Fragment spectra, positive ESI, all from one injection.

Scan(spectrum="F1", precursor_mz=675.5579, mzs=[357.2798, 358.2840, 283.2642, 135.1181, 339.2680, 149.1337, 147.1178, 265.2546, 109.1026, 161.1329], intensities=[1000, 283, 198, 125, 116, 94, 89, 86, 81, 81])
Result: Ion C42H75O6+, likely [M+H]+ of C42H74O6; structure open. Class: Steroids and steroid derivatives. Confidence 0.88. Retention time: 481 s.
Peak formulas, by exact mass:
  109.1026 C8H13+
  135.1181 C10H15+
  147.1178 C11H15+
  149.1337 C11H17+
  161.1329 C12H17+
  265.2546 C18H33O+
  283.2642 C18H35O2+
  357.2798 C24H37O2+
Chance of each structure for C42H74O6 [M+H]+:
  CCCCCCC(O)CCCCCCCCCCC(=O)OC1CCC2(C)C(CCC3C2CC(O)C2(C)C(C(C)CCC(=O)O)CCC32)C1 (in silico) 8%
  CCCCCCC(O)CCCCCCCCCCC(=O)OC1CCC2(C)C(C1)CC(O)C1C2CCC2(C)C(C(C)CCC(=O)O)CCC12 (in silico) 6%
  other 86%

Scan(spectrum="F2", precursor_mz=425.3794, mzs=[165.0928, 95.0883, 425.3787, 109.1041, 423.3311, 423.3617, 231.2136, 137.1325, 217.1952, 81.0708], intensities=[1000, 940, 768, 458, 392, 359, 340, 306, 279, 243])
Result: Composition C30H49O+; not identified further. Retention time: 488 s.

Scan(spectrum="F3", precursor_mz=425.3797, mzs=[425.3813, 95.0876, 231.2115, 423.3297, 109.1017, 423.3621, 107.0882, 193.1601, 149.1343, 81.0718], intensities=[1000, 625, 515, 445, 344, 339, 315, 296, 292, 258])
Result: Composition C30H49O+; not identified further. Retention time: 489 s.

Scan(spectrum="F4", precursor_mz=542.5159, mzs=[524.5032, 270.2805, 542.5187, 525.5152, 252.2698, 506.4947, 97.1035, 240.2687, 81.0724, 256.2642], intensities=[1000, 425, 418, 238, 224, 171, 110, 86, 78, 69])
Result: Composition C33H68NO4+; not identified further. A better scan would help confirm this. Retention time: 495 s.

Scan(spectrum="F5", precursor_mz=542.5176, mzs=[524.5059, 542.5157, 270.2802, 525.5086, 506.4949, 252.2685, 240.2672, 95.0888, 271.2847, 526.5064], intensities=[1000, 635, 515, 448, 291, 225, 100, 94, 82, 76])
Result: Tentative composition C33H68NO4+. A better scan would help confirm this. Confidence 0.84. Retention time: 496 s.
Peak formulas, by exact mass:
  270.2802 C17H36NO+
  506.4949 C33H64NO2+
  524.5059 C33H66NO3+
  542.5157 precursor

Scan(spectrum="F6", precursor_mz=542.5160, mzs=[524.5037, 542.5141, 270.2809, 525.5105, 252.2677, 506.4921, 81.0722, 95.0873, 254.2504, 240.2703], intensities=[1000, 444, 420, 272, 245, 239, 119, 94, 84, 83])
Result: Composition C33H68NO4+; not identified further. A better scan would help confirm this. Retention time: 497 s.

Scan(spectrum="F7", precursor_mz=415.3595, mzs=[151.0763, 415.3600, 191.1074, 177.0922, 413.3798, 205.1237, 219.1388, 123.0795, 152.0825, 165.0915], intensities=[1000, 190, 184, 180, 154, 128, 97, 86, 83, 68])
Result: Tentative composition C28H47O2+. Class: Prenol lipids. Confidence 0.87. Retention time: 497 s.
Peak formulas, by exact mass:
  151.0763 C9H11O2+
  165.0915 C10H13O2+
  177.0922 C11H13O2+
  191.1074 C12H15O2+
  205.1237 C13H17O2+
  219.1388 C14H19O2+
  415.3600 precursor
Chance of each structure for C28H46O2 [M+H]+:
  CC(C)=CCCC(C)CCCC(C)CCCC1(C)CCc2cc(O)c(C)c(C)c2O1 17%
  CC(C)=CCCC(C)CCCC(C)CCCC1(C)CCc2c(C)c(O)cc(C)c2O1 13%
  other 70%

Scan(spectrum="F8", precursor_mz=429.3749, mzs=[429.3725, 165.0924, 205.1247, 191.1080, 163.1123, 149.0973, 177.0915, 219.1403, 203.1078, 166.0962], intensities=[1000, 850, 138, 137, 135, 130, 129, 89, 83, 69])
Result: Ranked ion formulas (unconfirmed): C29H49O2+ (score 0.82, explains 78%). If C29H49O2+: main product ions: 219.1403 C14H19O2+, 205.1247 C13H17O2+, 203.1078 C13H15O2+, 191.1080 C12H15O2+, 177.0915 C11H13O2+, 165.0924 C10H13O2+, 163.1123 C11H15O+, 149.0973 C10H13O+. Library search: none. Retention time: 501 s.

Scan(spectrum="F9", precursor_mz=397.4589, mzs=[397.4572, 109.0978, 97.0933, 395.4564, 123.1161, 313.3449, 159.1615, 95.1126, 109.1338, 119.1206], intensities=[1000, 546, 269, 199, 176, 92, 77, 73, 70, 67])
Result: Low-mass fragments fit 159.1615 C7H19N4+. No confident formula. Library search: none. Retention time: 509 s.

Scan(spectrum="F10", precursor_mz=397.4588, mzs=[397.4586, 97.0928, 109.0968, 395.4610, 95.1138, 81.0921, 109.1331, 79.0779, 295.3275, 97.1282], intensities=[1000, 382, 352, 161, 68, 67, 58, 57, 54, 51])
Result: No confident formula. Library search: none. Retention time: 510 s.

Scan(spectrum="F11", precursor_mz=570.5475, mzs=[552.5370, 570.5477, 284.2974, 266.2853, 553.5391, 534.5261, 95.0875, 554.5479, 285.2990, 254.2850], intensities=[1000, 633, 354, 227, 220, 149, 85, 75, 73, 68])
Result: A weak lead: Cer 35:0;O3, C35H71NO4, [M+H]+. Confidence 0.51. Retention time: 521 s.
Peak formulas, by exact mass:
  254.2850 C17H36N+
  266.2853 C18H36N+
  284.2974 C18H38NO+
  534.5261 C35H68NO2+
  552.5370 C35H70NO3+
  570.5477 precursor

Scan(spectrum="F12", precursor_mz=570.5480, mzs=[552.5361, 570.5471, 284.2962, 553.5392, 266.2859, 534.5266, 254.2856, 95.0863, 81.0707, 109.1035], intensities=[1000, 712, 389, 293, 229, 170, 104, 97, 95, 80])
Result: A weak lead: Cer 35:0;O3, C35H71NO4, [M+H]+. Confidence 0.52. Retention time: 522 s.
Peak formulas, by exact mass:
  81.0707 C6H9+
  95.0863 C7H11+
  254.2856 C17H36N+
  266.2859 C18H36N+
  284.2962 C18H38NO+
  534.5266 C35H68NO2+
  552.5361 C35H70NO3+
  570.5471 precursor

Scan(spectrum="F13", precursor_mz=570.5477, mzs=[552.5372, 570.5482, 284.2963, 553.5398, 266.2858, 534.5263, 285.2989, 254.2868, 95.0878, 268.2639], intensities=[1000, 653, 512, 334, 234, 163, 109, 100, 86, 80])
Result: A weak lead: Cer 35:0;O3, C35H71NO4, [M+H]+. Confidence 0.52. Retention time: 524 s.
Peak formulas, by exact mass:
  254.2868 C17H36N+
  266.2858 C18H36N+
  268.2639 C17H34NO+
  284.2963 C18H38NO+
  534.5263 C35H68NO2+
  552.5372 C35H70NO3+
  570.5482 precursor

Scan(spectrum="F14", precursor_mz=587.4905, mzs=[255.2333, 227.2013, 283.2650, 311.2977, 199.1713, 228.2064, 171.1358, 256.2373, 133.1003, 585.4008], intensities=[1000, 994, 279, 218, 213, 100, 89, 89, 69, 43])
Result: Ion C34H67O7+, likely [M+H]+ of C34H66O7; structure open. Confidence 0.86. Retention time: 531 s.
Peak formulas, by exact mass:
  199.1713 C12H23O2+
  227.2013 C14H27O2+
  255.2333 C16H31O2+
  283.2650 C18H35O2+
  311.2977 C20H39O2+
Chance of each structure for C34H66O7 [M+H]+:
  CCCCCCCCCCCCCC(=O)OCCOCCOCCOCCOC(=O)CCCCCCCCCCC (in silico) 21%
  other 79%

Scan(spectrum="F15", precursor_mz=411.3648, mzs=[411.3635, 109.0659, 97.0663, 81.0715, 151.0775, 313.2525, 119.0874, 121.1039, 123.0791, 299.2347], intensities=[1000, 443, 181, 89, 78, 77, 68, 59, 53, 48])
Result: Tentative composition C29H47O+. A better scan would help confirm this. Confidence 0.87. Retention time: 531 s.
Peak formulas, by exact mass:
  97.0663 C6H9O+
  109.0659 C7H9O+
  411.3635 precursor
Chance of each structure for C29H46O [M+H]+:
  Stigmasta-4,22-dien-3-one, CCC(C=CC(C)C1CCC2C3CCC4=CC(=O)CCC4(C)C3CCC12C)C(C)C 6%
  C=C(CCC(C)C1CCC2C3CCC4=CC(=O)CCC4(C)C3CCC12C)C(C)(C)C 6%
  CCC(=CCC(C)C)C(C)C1CCC2C3CCC4=CC(=O)CCC4(C)C3CCC12C 5%
  C=C(C)C(C)(C)CCC(C)C1CCC2C3CCC4=CC(=O)CCC4(C)C3CCC12C 4%
  other 79%

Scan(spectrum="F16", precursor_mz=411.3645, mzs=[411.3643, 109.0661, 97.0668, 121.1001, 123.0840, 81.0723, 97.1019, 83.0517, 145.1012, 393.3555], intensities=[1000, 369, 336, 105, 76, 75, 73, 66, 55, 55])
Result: Tentative composition C29H47O+. A better scan would help confirm this. Retention time: 532 s.

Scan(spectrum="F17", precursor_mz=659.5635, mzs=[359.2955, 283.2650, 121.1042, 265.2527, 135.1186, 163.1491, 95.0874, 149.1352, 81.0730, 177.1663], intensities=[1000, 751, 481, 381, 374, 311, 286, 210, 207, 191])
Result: Low-mass fragments fit 163.1491 C12H19+, 135.1186 C10H15+. No confident formula. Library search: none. Retention time: 538 s.

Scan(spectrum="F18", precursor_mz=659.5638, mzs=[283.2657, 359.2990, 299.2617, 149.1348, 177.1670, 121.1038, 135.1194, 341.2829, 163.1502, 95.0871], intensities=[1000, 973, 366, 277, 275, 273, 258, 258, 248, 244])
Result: No confident formula. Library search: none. Retention time: 540 s.

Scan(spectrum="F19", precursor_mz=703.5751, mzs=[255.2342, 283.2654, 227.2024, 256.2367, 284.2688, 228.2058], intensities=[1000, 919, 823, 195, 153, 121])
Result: [M+H]+ of C40H78O9; probably CCCCCCCCCCCCCCCC(=O)OCCOCCOCCOCCOCCOCCOC(=O)CCCCCCCCCCC or a near isomer. Confidence 0.72. Retention time: 540 s.
Peak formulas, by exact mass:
  227.2024 C14H27O2+
  255.2342 C16H31O2+
  283.2654 C18H35O2+

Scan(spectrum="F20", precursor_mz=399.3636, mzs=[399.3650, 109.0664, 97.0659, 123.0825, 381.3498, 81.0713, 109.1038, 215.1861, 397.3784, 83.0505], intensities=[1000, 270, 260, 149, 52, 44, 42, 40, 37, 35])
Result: Ion C28H47O+, likely [M+H]+ of C28H46O; structure open. Class: Steroids and steroid derivatives. A better scan would help confirm this. Confidence 0.74. Retention time: 542 s.
Peak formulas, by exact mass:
  81.0713 C6H9+
  83.0505 C5H7O+
  97.0659 C6H9O+
  109.0664 C7H9O+
  399.3650 precursor
Chance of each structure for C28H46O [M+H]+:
  CCC(C)CCCC(C)C1CCC2C3CCC4=CC(=O)CCC4(C)C3CCC12C 28%
  campest-4-en-3-one, CC(C)C(C)CCC(C)C1CCC2C3CCC4=CC(=O)CCC4(C)C3CCC12C 16%
  CC(C)CCCC(C)C1CCC2C3C(C)CC4=CC(=O)CCC4(C)C3CCC12C 7%
  CCC(CCCC(C)C)C1CCC2C3CCC4=CC(=O)CCC4(C)C3CCC12C 3%
  CCC(CCCC1CCC2C3CCC4=CC(=O)CCC4(C)C3CCC12C)C(C)C 3%
  other 43%

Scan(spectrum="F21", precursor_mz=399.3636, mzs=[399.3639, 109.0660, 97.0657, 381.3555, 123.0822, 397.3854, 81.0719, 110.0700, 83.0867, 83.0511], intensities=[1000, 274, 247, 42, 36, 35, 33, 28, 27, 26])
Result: Tentatively campest-4-en-3-one, CC(C)C(C)CCC(C)C1CCC2C3CCC4=CC(=O)CCC4(C)C3CCC12C (C28H46O, [M+H]+). Class: Steroids and steroid derivatives. Confidence 0.68. Retention time: 543 s.
Peak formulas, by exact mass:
  83.0867 C6H11+
  97.0657 C6H9O+
  109.0660 C7H9O+
  123.0822 C8H11O+
  381.3555 C28H45+
  399.3639 precursor
Chance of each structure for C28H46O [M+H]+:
  campest-4-en-3-one, CC(C)C(C)CCC(C)C1CCC2C3CCC4=CC(=O)CCC4(C)C3CCC12C 68%
  CCC(C)CCCC(C)C1CCC2C3CCC4=CC(=O)CCC4(C)C3CCC12C 3%
  other 29%

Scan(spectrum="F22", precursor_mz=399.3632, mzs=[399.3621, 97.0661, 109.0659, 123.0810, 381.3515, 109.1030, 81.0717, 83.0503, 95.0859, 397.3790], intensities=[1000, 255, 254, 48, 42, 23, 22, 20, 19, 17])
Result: Ranked ion formulas (unconfirmed): C28H47O+ (score 0.95, explains 65%). If C28H47O+: assigned ions: 123.0810 C8H11O+, 109.0659 C7H9O+, 97.0661 C6H9O+, 95.0859 C7H11+, 83.0503 C5H7O+. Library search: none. Retention time: 544 s.

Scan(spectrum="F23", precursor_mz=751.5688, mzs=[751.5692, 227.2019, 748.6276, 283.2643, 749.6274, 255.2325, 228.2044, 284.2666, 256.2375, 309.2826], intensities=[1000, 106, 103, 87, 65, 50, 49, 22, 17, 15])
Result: No confident formula. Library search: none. Retention time: 544 s.

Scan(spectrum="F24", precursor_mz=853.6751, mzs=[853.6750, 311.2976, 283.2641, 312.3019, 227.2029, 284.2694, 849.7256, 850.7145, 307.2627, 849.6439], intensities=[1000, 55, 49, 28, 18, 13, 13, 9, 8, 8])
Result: Tentative composition C48H94NaO10+. This ion alone may not settle the call. Confidence 0.72. Retention time: 547 s.
Peak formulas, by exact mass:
  227.2029 C14H27O2+
  283.2641 C18H35O2+
  307.2627 C18H36NaO2+
  311.2976 C20H39O2+
  853.6750 precursor

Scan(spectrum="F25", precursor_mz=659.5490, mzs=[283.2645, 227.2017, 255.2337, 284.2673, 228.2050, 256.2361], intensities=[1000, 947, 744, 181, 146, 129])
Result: [M+H]+ of C38H74O8; probably CCCCCCCCCCCCCCCC(=O)OCCOCCOCCOCCOCCOC(=O)CCCCCCCCCCC or a near isomer. Confidence 0.72. Retention time: 548 s.
Peak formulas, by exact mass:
  227.2017 C14H27O2+
  255.2337 C16H31O2+
  283.2645 C18H35O2+

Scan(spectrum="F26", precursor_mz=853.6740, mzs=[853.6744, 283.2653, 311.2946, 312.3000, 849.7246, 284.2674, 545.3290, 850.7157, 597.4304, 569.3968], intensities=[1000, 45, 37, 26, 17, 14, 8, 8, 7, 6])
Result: Tentative composition C48H94NaO10+. This ion alone may not settle the call. Retention time: 548 s.

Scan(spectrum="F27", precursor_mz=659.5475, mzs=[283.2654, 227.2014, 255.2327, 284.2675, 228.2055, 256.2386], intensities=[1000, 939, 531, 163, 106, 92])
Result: [M+H]+ of C38H74O8; probably CCCCCCCCCCCCCCCC(=O)OCCOCCOCCOCCOCCOC(=O)CCCCCCCCCCC or a near isomer. Confidence 0.72. Retention time: 549 s.
Peak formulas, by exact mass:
  227.2014 C14H27O2+
  255.2327 C16H31O2+
  283.2654 C18H35O2+

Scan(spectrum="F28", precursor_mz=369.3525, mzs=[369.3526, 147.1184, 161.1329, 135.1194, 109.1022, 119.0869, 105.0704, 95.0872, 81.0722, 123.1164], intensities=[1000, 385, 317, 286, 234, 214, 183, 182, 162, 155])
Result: Composition C27H45+; not identified further. A better scan would help confirm this. Confidence 0.98. Retention time: 549 s.
Peak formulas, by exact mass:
  105.0704 C8H9+
  109.1022 C8H13+
  119.0869 C9H11+
  147.1184 C11H15+
  161.1329 C12H17+
  369.3526 precursor
Chance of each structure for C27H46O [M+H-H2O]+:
  Cholesterol, CC(C)CCCC(C)C1CCC2C3CC=C4CC(O)CCC4(C)C3CCC12C 9%
  CC(C)CCCC(C)C1CCC2C3CC(O)C4=CCCCC4(C)C3CCC12C 4%
  Allocholesterol, CC(C)CCCC(C)C1CCC2C3CCC4=CC(O)CCC4(C)C3CCC12C 4%
  other 83%

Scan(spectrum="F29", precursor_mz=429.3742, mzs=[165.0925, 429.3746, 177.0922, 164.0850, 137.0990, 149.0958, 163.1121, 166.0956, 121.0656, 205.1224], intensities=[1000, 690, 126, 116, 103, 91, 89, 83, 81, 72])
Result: Ion C29H49O2+, likely [M+H]+ of C29H48O2; structure open. Confidence 0.72. Retention time: 551 s.
Peak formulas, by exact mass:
  121.0656 C8H9O+
  163.1121 C11H15O+
  164.0850 C10H12O2+•
  165.0925 C10H13O2+
  177.0922 C11H13O2+
  429.3746 precursor
Chance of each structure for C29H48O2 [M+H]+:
  C=C(C)CCCC(C)CCCC(C)CCCC1(C)CCc2c(C)c(O)c(C)c(C)c2O1 30%
  C=C(C)C(CCC(C)CCCC(C)C)CCC1(C)CCc2c(C)c(O)c(C)c(C)c2O1 3%
  other 67%

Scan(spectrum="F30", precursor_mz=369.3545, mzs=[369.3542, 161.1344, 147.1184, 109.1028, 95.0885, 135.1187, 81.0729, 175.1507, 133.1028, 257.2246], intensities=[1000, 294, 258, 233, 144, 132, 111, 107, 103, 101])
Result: [M+H-H2O]+ of C27H46O; probably Cholesterol, CC(C)CCCC(C)C1CCC2C3CC=C4CC(O)CCC4(C)C3CCC12C or a near isomer. A better scan would help confirm this. Confidence 0.76. Retention time: 552 s.
Peak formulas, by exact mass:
  109.1028 C8H13+
  133.1028 C10H13+
  135.1187 C10H15+
  147.1184 C11H15+
  161.1344 C12H17+
  369.3542 precursor
Chance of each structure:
  Cholesterol, CC(C)CCCC(C)C1CCC2C3CC=C4CC(O)CCC4(C)C3CCC12C as [M+H-H2O]+ 37%
  CC(C)CCCC(C)C1CCC2C3C=CC4=CCCCC4(C)C3CCC12C as [M+H]+ 13%
  CC(C)CCCC(C)C1CC2C3CC=C4CC(O)CCC4(C)C3CCC2(C)C1 as [M+H-H2O]+ 5%
  CCCCCCC(C)C1CCC2C3CC=C4CC(O)CCC4(C)C3CCC12C as [M+H-H2O]+ 4%
  other 41%

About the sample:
Sample origin: Homo sapiens
Mass spectrometer: maXis
Extract: 90% ethanol-water
Material: feces (swab extract)
Title: AMG Veg 500 09222016
